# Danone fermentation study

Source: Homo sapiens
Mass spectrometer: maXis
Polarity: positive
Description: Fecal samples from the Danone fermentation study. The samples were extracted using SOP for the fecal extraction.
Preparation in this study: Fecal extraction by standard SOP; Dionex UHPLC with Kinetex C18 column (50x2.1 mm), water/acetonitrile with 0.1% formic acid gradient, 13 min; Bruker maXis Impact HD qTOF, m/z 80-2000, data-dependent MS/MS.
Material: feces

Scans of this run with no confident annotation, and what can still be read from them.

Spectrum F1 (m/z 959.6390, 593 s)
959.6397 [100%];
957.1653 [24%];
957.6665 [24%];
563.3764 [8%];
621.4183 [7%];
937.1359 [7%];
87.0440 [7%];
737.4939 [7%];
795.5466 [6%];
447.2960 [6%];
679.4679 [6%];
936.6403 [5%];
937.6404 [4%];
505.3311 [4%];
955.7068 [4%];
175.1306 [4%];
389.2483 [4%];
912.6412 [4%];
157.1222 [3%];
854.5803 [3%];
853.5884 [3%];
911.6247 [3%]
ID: Fragments with one fitting formula: 157.1222 C9H17O2+, 87.0440 C4H7O2+. No confident formula. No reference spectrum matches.

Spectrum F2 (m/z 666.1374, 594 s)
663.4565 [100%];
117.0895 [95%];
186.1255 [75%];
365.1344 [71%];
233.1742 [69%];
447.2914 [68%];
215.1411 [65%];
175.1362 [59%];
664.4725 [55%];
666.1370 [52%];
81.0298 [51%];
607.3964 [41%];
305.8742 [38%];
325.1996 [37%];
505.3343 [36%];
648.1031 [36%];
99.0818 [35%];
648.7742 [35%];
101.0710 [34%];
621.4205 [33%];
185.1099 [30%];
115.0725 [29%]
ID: Reads as inorganic or metal-containing ion. This scan alone may not settle the call.

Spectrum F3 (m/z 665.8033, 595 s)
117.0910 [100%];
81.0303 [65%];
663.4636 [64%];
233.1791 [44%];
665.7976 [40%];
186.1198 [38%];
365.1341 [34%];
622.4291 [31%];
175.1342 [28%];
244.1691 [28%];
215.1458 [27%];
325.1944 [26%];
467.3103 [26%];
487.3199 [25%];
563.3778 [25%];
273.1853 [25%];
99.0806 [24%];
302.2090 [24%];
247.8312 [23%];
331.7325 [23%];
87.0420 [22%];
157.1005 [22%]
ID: Reads as inorganic or metal-containing ion. This scan alone may not settle the call.

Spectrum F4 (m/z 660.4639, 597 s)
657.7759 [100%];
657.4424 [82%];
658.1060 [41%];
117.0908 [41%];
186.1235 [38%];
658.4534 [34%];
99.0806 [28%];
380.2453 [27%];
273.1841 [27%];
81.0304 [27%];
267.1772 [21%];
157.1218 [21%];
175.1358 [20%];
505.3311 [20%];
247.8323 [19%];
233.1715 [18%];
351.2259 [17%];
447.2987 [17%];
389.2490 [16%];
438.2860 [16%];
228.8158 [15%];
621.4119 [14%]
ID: Fragments with one fitting formula: 99.0806 C6H11O+. No confident formula. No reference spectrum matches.

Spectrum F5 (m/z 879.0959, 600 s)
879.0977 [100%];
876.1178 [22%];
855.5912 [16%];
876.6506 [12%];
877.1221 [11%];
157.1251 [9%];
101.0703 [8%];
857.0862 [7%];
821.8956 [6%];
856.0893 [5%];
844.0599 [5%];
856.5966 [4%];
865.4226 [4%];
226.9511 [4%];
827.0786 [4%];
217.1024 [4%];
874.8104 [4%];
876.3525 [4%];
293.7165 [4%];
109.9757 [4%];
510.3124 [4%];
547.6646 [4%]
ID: Mass differences fit H2O + NH3 to 844.0599. Fragments with one fitting formula: 101.0703 C4H9N2O+. No confident formula. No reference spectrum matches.

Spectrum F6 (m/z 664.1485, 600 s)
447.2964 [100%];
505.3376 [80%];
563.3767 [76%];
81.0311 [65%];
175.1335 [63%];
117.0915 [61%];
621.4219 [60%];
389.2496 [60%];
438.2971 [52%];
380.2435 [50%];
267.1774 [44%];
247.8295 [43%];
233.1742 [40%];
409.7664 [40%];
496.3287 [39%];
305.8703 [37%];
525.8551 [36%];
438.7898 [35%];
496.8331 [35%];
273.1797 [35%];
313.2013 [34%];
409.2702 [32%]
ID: Fragments with one fitting formula: 117.0915 C6H13O2+. No confident formula. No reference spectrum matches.

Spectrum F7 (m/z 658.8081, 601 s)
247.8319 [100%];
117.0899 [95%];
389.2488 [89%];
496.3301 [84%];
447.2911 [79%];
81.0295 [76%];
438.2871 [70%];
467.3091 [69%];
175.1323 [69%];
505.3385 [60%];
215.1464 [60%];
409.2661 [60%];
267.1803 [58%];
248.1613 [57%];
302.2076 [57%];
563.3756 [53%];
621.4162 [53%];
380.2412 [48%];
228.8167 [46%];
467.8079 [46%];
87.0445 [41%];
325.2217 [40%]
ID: Fragments with one fitting formula: 87.0445 C4H7O2+. No confident formula. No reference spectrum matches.

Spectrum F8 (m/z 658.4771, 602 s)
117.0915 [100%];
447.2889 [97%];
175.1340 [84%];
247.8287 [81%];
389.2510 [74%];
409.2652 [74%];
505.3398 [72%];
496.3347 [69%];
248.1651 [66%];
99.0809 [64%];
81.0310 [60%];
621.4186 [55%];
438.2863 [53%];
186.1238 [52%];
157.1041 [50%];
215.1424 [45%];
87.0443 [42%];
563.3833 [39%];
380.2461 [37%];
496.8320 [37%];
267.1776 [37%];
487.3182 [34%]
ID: Fragments with one fitting formula: 117.0915 C6H13O2+, 99.0809 C6H11O+, 87.0443 C4H7O2+. No confident formula. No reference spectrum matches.
